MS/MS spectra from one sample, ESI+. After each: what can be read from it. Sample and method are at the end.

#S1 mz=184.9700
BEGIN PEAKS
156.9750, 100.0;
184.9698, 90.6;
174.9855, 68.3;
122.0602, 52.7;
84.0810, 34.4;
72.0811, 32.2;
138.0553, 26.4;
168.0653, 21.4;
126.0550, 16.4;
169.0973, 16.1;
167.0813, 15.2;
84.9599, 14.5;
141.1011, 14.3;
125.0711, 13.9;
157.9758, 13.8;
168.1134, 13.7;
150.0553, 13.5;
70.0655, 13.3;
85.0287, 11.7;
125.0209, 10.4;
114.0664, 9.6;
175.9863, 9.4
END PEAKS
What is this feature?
Mass differences fit CO to 156.9750. No formula scored well. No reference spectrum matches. RT 15 s.

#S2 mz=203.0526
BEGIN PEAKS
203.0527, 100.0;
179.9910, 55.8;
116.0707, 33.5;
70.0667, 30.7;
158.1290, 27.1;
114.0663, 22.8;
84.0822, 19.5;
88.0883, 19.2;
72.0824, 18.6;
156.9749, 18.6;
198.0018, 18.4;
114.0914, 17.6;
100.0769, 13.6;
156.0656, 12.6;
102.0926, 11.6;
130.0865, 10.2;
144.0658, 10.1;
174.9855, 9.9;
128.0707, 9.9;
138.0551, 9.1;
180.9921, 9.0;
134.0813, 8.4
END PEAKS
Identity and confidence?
Small ions: 138.0551 C7H8NO2+. No formula scored well. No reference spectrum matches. RT 15 s.

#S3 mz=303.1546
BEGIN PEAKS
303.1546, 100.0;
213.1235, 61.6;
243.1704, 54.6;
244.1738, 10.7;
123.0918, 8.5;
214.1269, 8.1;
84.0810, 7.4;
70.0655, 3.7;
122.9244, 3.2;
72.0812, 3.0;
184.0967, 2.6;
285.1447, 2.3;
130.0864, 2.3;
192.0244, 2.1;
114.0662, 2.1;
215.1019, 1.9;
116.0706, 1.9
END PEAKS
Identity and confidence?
Ion formula probably C13H23N2O6+. This scan alone may not settle the call. (p = 0.64). RT 16 s.
Fragment ions: m/z 303.1546 C13H23N2O6+ (precursor); m/z 213.1235 C10H17N2O3+ loss of C3H6O3; m/z 184.0967 C9H14NO3+; m/z 123.0918 C7H11N2+; m/z 84.0810 C5H10N+; m/z 72.0812 C4H10N+; m/z 70.0655 C4H8N+

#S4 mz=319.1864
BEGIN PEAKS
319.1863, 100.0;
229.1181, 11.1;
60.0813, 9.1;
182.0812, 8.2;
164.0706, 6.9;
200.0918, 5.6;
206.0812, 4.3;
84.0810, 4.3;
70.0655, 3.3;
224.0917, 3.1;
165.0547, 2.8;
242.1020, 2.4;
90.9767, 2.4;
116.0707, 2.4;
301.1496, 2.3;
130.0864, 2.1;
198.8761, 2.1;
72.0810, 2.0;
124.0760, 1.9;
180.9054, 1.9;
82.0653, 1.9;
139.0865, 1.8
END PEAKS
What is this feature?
Small ions: 130.0864 C6H12NO2+, 124.0760 C7H10NO+, 116.0707 C5H10NO2+, 84.0810 C5H10N+, 82.0653 C5H8N+, 72.0810 C4H10N+, 70.0655 C4H8N+, 60.0813 C3H10N+. Tentative formulas, best first: C14H27N2O6+, score 0.17. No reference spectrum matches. RT 16 s.

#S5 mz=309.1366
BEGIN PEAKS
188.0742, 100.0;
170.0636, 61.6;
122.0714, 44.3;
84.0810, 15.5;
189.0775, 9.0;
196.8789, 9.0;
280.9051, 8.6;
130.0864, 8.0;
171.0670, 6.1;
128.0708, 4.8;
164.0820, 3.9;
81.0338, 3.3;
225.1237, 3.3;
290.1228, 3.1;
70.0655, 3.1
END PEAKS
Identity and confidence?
Likely Cc1ncc(C[n+]2c(CCO)sc(CCO)c2C)c(N)n1 (C14H21N4O2S, [M]+). (p = 0.73). RT 16 s.
Fragment ions: m/z 188.0742 C8H14NO2S+; m/z 170.0636 C8H12NOS+; m/z 130.0864 C6H12NO2+; m/z 128.0708 C6H10NO2+; m/z 122.0714 C6H8N3+ (*Cc1cnc(C)nc1N); m/z 84.0810 C5H10N+
Candidates for C14H21N4O2S [M]+, with the chance of each: 0.73 Cc1ncc(C[n+]2c(CCO)sc(CCO)c2C)c(N)n1; 0.27 something else

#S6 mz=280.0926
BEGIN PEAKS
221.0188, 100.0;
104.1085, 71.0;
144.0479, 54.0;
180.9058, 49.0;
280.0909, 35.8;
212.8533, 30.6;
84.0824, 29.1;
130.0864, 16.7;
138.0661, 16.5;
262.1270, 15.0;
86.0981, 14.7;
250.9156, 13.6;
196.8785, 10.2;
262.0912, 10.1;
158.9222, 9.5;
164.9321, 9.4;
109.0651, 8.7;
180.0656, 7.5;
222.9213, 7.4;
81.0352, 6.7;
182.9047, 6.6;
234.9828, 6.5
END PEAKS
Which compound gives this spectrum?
Tentatively Glycero-3-phosphocholine, C[N+](C)(C)CCOP(=O)([O-])OCC(O)CO (C8H20NO6P, [M+Na]+). Much of the strong signal is not assigned to this ion. RT 17 s.

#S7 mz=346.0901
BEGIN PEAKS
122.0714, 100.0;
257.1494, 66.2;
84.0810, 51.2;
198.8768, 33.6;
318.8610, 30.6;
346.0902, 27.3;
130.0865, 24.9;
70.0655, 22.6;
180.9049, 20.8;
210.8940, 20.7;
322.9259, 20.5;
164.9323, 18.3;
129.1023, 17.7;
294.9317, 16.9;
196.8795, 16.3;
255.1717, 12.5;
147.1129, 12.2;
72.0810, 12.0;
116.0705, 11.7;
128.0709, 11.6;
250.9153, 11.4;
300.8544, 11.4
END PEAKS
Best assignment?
Small ions: 147.1129 C6H15N2O2+, 130.0865 C6H12NO2+, 128.0709 C6H10NO2+, 116.0705 C5H10NO2+, 84.0810 C5H10N+, 72.0810 C4H10N+, 70.0655 C4H8N+. No formula scored well. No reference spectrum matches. RT 17 s.

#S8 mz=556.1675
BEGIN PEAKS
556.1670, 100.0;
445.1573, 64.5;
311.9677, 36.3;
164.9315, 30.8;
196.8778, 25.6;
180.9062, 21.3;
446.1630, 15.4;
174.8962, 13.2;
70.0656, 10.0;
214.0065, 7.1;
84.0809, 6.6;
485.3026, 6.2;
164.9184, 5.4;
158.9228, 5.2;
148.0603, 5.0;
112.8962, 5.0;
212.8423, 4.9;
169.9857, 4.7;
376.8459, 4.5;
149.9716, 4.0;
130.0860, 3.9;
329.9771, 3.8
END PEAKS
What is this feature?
Small ions: 84.0809 C5H10N+, 70.0656 C4H8N+. No formula scored well. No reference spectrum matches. RT 17 s.

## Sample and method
Organism: Mus musculus
Acquired on: Q Exactive
Study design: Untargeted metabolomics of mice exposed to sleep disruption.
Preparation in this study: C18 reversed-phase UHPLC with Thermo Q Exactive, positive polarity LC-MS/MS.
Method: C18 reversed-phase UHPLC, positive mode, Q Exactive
Strain: C57BL/6N
Treatment: sleep disruption (group not specified)
Data set: ONR MouseStudy
Accession: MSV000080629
